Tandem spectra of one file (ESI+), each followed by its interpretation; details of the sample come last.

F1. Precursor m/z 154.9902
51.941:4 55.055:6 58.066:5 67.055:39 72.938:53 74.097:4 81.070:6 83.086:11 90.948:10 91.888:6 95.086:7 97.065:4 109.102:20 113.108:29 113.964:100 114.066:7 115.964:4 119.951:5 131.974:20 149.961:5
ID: Probably not a sample metabolite as such: iron adduct ion, FeC4H7N2O+. Retention 4.9 min.

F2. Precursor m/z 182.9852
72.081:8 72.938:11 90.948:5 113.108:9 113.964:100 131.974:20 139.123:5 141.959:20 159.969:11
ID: Reads as inorganic or metal-containing ion. Retention 4.9 min.

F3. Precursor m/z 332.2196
52.973:5 57.071:9[C4H9+] 71.086:8[C5H11+] 80.948:7 81.071:8[C6H9+] 85.065:4[C5H9O+] 95.086:10[C7H11+] 97.065:7[C6H9O+] 99.081:6[C6H11O+] 104.991:5 109.101:7[C8H13+] 119.086:7[C9H11+] 121.101:7[C9H13+] 124.887:5 128.954:16 133.101:7[C10H13+] 135.117:6[C10H15+] 139.001:5 141.127:7[C9H17O+] 145.961:5 149.060:8[C9H9O2+] 212.846:5 266.068:6 279.232:17[C18H31O2+ (loss of NNaO)] 285.320:5 314.209:14 320.716:6 332.220:100[C18H31NNaO3+ precursor]
ID: Ion formula probably C18H31NNaO3+. Retention 4.9 min.
Ranked candidates for C18H31NO3 [M+Na]+: 22% CC(C)CN(CC(C)C)C(=O)C12CCC(C)(C(=O)O1)C2(C)C; 78% other

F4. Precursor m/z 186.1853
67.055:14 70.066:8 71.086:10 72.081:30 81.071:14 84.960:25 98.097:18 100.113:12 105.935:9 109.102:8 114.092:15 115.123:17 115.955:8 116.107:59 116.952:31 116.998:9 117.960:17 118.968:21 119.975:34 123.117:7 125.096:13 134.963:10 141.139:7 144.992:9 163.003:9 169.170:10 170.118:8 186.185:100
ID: Ion formula C11H24NO+; adduct and structure open. Retention 4.9 min.

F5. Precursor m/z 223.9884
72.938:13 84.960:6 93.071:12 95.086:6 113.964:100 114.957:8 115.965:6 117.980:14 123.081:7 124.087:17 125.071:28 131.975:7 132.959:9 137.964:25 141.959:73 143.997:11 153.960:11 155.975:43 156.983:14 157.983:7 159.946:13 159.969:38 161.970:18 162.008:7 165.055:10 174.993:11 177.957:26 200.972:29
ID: Reads as inorganic or metal-containing ion. Retention 5.0 min.

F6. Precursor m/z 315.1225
105.034:16[C7H5O+ benzoyl] 149.060:100[C9H9O2+ (piece *CCOC(=O)c1ccccc1)] 150.063:11
ID: Likely Diethylene glycol dibenzoate, O=C(OCCOCCOC(=O)c1ccccc1)c1ccccc1 (C18H18O5, [M+H]+). Retention 5.0 min.
Ranked candidates for C18H18O5 [M+H]+: 84% Diethylene glycol dibenzoate, O=C(OCCOCCOC(=O)c1ccccc1)c1ccccc1; 16% other

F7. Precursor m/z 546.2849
67.055:20[C5H7+] 79.055:21[C6H7+] 81.071:17[C6H9+] 86.097:17[C5H12N+] 89.060:7[C4H9O2+] 91.055:18[C7H7+] 93.070:12[C7H9+] 95.086:12[C7H11+] 105.070:10[C8H9+] 107.086:8[C8H11+] 119.086:13[C9H11+] 120.966:72 121.101:7[C9H13+] 124.938:6 125.000:5[C2H6O4P+] 131.086:8[C10H11+] 133.101:7[C10H13+] 145.998:7 164.008:57 167.980:9 184.073:100[C5H15NO4P+] 185.077:27 185.990:6 186.078:8 361.274:9[C23H37O3+] 385.273:14 407.256:25 505.231:18
ID: A weak lead: LPS 20:4, C26H44NO9P, [M+H]+. A better scan would help confirm this. Retention 5.0 min.

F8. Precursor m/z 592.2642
67.055:7[C5H7+] 79.055:8[C6H7+] 81.071:5[C6H9+] 91.055:6[C7H7+] 93.070:8[C7H9+] 105.070:6[C8H9+] 110.021:12[C3H5NNaO2+] 120.966:46 207.998:100[C3H8NNaO6P+] 209.001:5 385.273:6 386.278:4
ID: A weak lead: LPS 22:6, C28H44NO9P, [M+Na]+. Retention 5.0 min.

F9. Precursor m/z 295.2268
55.055:23[C4H7+] 57.071:34[C4H9+] 67.055:47[C5H7+] 69.071:44[C5H9+] 71.086:20[C5H11+] 79.055:24[C6H7+] 80.949:26 81.070:66[C6H9+] 83.086:44[C6H11+] 90.977:100 93.070:36[C7H9+] 95.086:44[C7H11+] 97.102:23[C7H13+] 107.086:34[C8H11+] 109.101:36[C8H13+] 119.086:17[C9H11+] 121.101:40[C9H13+] 123.117:12[C9H15+] 125.096:12[C8H13O+] 133.101:19[C10H13+] 135.117:28[C10H15+] 147.117:15[C11H15+] 149.133:14[C11H17+] 158.964:31 161.133:12[C12H17+] 254.285:11 277.216:30 279.232:19
ID: Likely formula C18H30O3 ([M+H]+, ion C18H31O3+). Retention 4.8 min.

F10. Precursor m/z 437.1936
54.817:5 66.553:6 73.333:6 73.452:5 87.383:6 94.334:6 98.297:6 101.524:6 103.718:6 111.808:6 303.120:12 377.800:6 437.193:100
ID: Ion formula probably C24H30NaO6+. A better scan would help confirm this. Retention 5.0 min.

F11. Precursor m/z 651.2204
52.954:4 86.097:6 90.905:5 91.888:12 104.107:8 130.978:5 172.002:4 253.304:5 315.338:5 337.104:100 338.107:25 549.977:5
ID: Ion formula probably C36H36NaO10+. A better scan would help confirm this. Retention 5.1 min.

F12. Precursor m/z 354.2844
59.050:18[C3H7O+] 87.045:11[C4H7O2+] 91.887:5 101.097:5[C6H13O+] 103.076:100[C5H11O2+] 104.079:6 119.070:4[C5H11O3+]
ID: Likely formula C17H36O6 ([M+NH4]+, ion C17H40NO6+). Likely class: Organooxygen compounds. Retention 5.0 min.
Ranked candidates for C17H36O6 [M+NH4]+: 15% CCCCCCOCCOCCOCCOCCOCCOC; 85% other

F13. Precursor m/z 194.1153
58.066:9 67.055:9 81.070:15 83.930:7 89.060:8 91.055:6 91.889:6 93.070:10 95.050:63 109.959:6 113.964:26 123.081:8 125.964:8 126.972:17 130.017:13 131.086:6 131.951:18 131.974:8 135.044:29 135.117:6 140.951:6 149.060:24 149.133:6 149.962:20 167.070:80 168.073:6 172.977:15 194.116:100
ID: Reads as inorganic or metal-containing ion. A better scan would help confirm this. Retention 4.9 min.

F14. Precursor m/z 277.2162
55.055:12[C4H7+] 67.055:36[C5H7+] 79.055:18[C6H7+] 80.948:100 81.071:65[C6H9+] 83.086:13[C6H11+] 90.977:27 91.887:20 93.070:35[C7H9+] 95.086:52[C7H11+] 105.070:14[C8H9+] 107.086:27[C8H11+] 109.102:29[C8H13+] 119.086:16[C9H11+] 121.101:24[C9H13+] 123.117:13[C9H15+] 131.086:14[C10H11+] 135.117:26[C10H15+] 149.024:18 149.133:25[C11H17+] 151.111:14[C10H15O+] 157.050:20 163.112:16[C11H15O+] 163.149:13[C12H19+] 164.930:20 219.057:26 243.211:14 277.216:61[C18H29O2+ precursor]
ID: Ion formula C18H29O2+; adduct and structure open. Retention 4.9 min.

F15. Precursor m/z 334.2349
55.055:10[C4H7+] 57.071:20[C4H9+] 67.055:10[C5H7+] 69.071:21[C5H9+] 71.086:12[C5H11+] 81.070:30[C6H9+] 83.086:30[C6H11+] 85.102:6[C6H13+] 95.086:28[C7H11+] 97.102:28[C7H13+] 105.070:6[C8H9+] 109.102:17[C8H13+] 111.117:11[C8H15+] 123.117:10[C9H15+] 133.101:9[C10H13+] 135.117:6[C10H15+] 137.133:7[C10H17+] 141.127:8[C9H17O+] 175.148:8[C13H19+] 179.143:6[C12H19O+] 194.115:7[C9H17NNaO2+] 206.115:9[C10H17NNaO2+] 245.227:15[C18H29+ (loss of H4NNaO3)] 263.237:17[C18H31O+ (loss of H2NNaO2)] 281.248:15[C18H33O2+ (loss of NNaO)] 282.251:6 299.258:14 334.235:100[C18H33NNaO3+ precursor]
ID: Ion formula probably C18H33NNaO3+. This ion alone may not settle the call. Retention 5.1 min.

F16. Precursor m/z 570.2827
55.055:8[C4H7+] 57.034:8[C3H5O+] 67.055:43[C5H7+] 69.071:7[C5H9+] 79.055:42[C6H7+] 81.070:31[C6H9+] 88.040:16[C3H6NO2+] 91.055:42[C7H7+] 93.070:44[C7H9+] 95.050:5[C6H7O+] 95.086:24[C7H11+] 98.985:8[H4O4P+] 105.070:27[C8H9+] 107.086:18[C8H11+] 109.101:7[C8H13+] 117.070:17[C9H9+] 119.086:25[C9H11+] 121.101:11[C9H13+] 129.070:8[C10H9+] 131.086:23[C10H11+] 133.101:15[C10H13+] 143.086:8[C11H11+] 145.101:13[C11H13+] 147.117:7[C11H15+] 157.101:6[C12H13+] 159.117:8[C12H15+] 385.273:100 386.277:30
ID: Ion formula C28H45NO9P+; adduct and structure open. Retention 5.0 min.

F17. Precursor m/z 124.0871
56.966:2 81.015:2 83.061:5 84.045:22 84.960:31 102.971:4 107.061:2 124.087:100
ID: Ion formula probably C6H10N3+. A better scan would help confirm this. Retention 5.0 min.

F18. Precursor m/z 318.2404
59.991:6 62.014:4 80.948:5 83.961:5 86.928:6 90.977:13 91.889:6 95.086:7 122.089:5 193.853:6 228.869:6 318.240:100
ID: Ion formula probably C18H33NNaO2+. This ion alone may not settle the call. Retention 4.9 min.

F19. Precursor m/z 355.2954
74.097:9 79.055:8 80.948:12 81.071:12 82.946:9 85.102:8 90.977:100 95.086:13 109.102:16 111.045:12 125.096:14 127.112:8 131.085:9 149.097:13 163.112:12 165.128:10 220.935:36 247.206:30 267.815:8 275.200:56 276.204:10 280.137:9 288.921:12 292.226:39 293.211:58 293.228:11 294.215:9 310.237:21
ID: Small ions: 165.128 C11H17O+, 149.097 C10H13O+, 127.112 C8H15O+, 125.096 C8H13O+, 111.045 C6H7O2+, 109.102 C8H13+, 95.086 C7H11+, 85.102 C6H13+, 81.071 C6H9+, 79.055 C6H7+. No formula scored well. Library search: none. Retention 4.8 min.

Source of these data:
Source given for the study: Homo sapiens
Mass spectrometer: Q Exactive
Study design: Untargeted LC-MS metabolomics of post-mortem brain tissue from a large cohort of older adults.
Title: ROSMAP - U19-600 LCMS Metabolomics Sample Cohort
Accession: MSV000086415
